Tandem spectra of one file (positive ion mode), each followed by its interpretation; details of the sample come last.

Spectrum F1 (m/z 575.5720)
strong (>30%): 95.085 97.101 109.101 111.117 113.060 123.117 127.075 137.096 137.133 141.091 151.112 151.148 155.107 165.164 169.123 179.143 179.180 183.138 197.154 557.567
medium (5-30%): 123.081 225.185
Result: Fragments with one fitting formula: 165.164 C12H21+, 155.107 C9H15O2+, 151.148 C11H19+, 137.133 C10H17+, 123.117 C9H15+, 113.060 C6H9O2+, 109.101 C8H13+, 95.085 C7H11+. Observed at 3911 s.

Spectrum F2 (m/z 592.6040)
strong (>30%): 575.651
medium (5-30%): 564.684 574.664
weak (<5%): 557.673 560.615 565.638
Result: Composition C39H78NO2+; not identified further. This scan alone may not settle the call. Much of the strong signal is not assigned to this ion. Observed at 3921 s.

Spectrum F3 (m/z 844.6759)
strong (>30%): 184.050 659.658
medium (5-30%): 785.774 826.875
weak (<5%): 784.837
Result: Best ion formula, uncertain: C48H95NO8P+. This scan alone may not settle the call. Confidence 0.65. Observed at 3894 s.

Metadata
Organism: Homo sapiens
Instrument: LTQ Orbitrap Velos
Treatment: mock infection
Material: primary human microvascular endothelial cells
Extract: MPLEx chloroform phase (lipids)
Time: 0 h
Method: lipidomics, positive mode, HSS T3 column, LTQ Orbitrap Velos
Dataset: Primary human microvascular endothelial cells lipidome response to an icMERS (GNPS)
Tags: omics, lipidomics, MERS-CoV
